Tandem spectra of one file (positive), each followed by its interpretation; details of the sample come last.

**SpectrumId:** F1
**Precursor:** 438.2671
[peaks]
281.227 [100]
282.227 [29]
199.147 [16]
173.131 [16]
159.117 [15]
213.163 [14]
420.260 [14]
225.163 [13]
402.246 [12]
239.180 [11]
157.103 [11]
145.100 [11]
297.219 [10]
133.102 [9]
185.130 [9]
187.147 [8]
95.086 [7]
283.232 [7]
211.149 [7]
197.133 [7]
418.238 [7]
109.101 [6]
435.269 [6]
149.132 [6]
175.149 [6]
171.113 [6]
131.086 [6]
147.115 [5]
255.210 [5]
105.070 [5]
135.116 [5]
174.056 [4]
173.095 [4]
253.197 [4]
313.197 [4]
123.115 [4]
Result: Ion C24H40NO4S+, likely [M+H]+ of C24H39NO4S; structure open. Likely class: Steroids and steroid derivatives. (p = 0.84). tR 4.7 min.

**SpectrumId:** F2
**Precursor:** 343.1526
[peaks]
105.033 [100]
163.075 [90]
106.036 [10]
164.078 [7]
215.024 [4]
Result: [M+H]+ of C20H22O5; best candidate, uncertain: Di(propylene glycol) dibenzoate, CC(COCC(C)OC(=O)c1ccccc1)OC(=O)c1ccccc1. (p = 0.61). tR 4.9 min.
Ranked candidates for C20H22O5 [M+H]+: 0.61 Di(propylene glycol) dibenzoate, CC(COCC(C)OC(=O)c1ccccc1)OC(=O)c1ccccc1; 0.11 2-(2-benzoyloxypropoxy)propyl benzoate, CC(COC(=O)c1ccccc1)OCC(C)OC(=O)c1ccccc1; 0.10 3-(3-benzoyloxypropoxy)propyl benzoate, O=C(OCCCOCCCOC(=O)c1ccccc1)c1ccccc1; 0.09 2-(1-benzoyloxypropan-2-yloxy)propyl benzoate, CC(COC(=O)c1ccccc1)OC(C)COC(=O)c1ccccc1; 0.09 not listed

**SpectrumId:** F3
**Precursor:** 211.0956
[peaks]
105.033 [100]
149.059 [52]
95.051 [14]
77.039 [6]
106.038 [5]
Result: Tentatively 2-(2-Hydroxyethoxy)ethyl benzoate, O=C(OCCOCCO)c1ccccc1 or a related isomer (C11H14O4, [M+H]+). (p = 0.52). tR 5.3 min.
Ranked candidates for C11H14O4 [M+H]+: 0.44 2-(2-Hydroxyethoxy)ethyl benzoate, O=C(OCCOCCO)c1ccccc1; 0.56 not listed

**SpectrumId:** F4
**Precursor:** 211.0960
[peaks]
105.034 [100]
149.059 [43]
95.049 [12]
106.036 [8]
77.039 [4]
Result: Fragment formulas: 149.059 C9H9O2+, 105.034 C7H5O+, 95.049 C6H7O+, 77.039 C6H5+. [M+H]+ of C11H14O4, probably 2-(2-Hydroxyethoxy)ethyl benzoate, O=C(OCCOCCO)c1ccccc1. (p = 0.74). tR 5.1 min.
Ranked candidates for C11H14O4 [M+H]+: 0.74 2-(2-Hydroxyethoxy)ethyl benzoate, O=C(OCCOCCO)c1ccccc1; 0.26 not listed

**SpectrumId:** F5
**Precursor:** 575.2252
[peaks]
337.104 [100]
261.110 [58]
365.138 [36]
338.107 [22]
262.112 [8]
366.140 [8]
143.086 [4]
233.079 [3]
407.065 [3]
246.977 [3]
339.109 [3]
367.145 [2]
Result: Ion formula probably C31H36NaO9+. (p = 0.60). tR 5.1 min.

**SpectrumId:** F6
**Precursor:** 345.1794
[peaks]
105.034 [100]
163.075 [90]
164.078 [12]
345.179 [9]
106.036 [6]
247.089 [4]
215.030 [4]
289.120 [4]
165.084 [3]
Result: Ion C15H31NaO5P+, likely [M+Na]+ of C15H31O5P; structure open. A better scan would help confirm this. (p = 0.72). tR 6.5 min.
Ranked candidates for C15H31O5P [M+Na]+: 0.33 butyl 3-dibutoxyphosphorylpropanoate, CCCCOC(=O)CCP(=O)(OCCCC)OCCCC; 0.05 butyl 2-dibutoxyphosphorylpropanoate, CCCCOC(=O)C(C)P(=O)(OCCCC)OCCCC; 0.62 not listed

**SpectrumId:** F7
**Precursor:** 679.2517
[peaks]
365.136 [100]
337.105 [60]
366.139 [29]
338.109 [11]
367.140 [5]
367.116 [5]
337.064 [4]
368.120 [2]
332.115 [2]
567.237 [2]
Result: Formula candidates: C40H39O10+ (score 0.14, explains 97%). tR 5.0 min.

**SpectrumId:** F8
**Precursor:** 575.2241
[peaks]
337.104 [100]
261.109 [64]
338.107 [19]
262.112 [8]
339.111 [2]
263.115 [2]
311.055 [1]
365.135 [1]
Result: Ion formula probably C31H36NaO9+. (p = 0.60). tR 4.6 min.

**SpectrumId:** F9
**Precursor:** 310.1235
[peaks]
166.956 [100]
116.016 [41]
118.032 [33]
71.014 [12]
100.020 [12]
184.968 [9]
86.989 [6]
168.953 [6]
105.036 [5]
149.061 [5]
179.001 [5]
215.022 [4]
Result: Ion formula probably C12H25NO4PS+. (p = 0.67). tR 5.0 min.
Ranked candidates for C12H24NO4PS [M+H]+: 0.13 CCCCOP(=O)(OCCCC)SC=CC(=O)NC (in silico); 0.87 not listed

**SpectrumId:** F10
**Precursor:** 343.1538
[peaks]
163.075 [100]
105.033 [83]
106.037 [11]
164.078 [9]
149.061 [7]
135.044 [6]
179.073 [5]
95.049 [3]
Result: [M+H]+ of C20H22O5; best candidate, uncertain: Di(propylene glycol) dibenzoate, CC(COCC(C)OC(=O)c1ccccc1)OC(=O)c1ccccc1. Likely class: Benzene and substituted derivatives. (p = 0.60). tR 5.0 min.
Ranked candidates for C20H22O5 [M+H]+: 0.60 Di(propylene glycol) dibenzoate, CC(COCC(C)OC(=O)c1ccccc1)OC(=O)c1ccccc1; 0.11 2-(2-benzoyloxypropoxy)propyl benzoate, CC(COC(=O)c1ccccc1)OCC(C)OC(=O)c1ccccc1; 0.10 3-(3-benzoyloxypropoxy)propyl benzoate, O=C(OCCCOCCCOC(=O)c1ccccc1)c1ccccc1; 0.09 2-(1-benzoyloxypropan-2-yloxy)propyl benzoate, CC(COC(=O)c1ccccc1)OC(C)COC(=O)c1ccccc1; 0.10 not listed

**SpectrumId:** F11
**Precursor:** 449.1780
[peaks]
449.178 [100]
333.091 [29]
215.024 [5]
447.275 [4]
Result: Ion formula probably C21H30NaO9+. A better scan would help confirm this. (p = 0.72). tR 5.1 min.

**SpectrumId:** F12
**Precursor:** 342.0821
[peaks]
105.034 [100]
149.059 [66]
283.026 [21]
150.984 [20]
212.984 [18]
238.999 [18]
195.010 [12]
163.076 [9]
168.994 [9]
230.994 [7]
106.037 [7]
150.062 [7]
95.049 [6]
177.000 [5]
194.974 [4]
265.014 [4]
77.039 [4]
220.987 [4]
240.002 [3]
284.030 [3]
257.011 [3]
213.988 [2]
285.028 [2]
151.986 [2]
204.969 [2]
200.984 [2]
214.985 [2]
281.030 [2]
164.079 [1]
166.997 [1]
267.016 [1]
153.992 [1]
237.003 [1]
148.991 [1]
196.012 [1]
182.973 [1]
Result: Likely calcium adduct ion: CaC17H19N2OCl+. (p = 0.55). tR 6.0 min.

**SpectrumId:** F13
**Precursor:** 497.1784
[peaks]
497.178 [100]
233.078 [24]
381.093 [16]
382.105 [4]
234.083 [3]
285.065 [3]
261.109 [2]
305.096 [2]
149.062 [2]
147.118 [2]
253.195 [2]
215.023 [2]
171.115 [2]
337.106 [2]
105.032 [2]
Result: Fragment formulas: 381.093 C19H18NaO7+, 233.078 C11H14NaO4+. Ion C25H30NaO9+, likely [M+Na]+ of C25H30O9; structure open. (p = 0.90). tR 5.7 min.

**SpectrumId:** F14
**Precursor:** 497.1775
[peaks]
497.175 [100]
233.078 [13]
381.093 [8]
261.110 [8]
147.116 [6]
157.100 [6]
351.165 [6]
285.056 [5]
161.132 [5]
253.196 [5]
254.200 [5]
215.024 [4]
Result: Ion C25H30NaO9+, likely [M+Na]+ of C25H30O9; structure open. A better scan would help confirm this. (p = 0.87). tR 5.6 min.

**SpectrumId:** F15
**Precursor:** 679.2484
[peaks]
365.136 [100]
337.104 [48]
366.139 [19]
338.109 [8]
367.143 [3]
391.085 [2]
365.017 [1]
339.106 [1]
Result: Formula candidates: C29H43O18+ (score 0.17, explains 100%). tR 5.6 min.

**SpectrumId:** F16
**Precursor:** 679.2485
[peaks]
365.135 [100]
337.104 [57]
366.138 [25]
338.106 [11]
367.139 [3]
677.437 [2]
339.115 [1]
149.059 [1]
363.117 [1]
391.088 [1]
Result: Formula candidates: C29H43O18+ (score 0.21, explains 96%). tR 6.1 min.

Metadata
Source: Homo sapiens
Acquired on: maXis
Study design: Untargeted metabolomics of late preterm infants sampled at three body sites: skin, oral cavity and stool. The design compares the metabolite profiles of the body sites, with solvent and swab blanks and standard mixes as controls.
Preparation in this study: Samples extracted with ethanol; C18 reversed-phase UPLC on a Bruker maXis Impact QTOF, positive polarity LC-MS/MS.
Method: C18 RP-UPLC maXis Impact positive mode
Clinical group: healthy late preterm infant
Material: feces
Tags: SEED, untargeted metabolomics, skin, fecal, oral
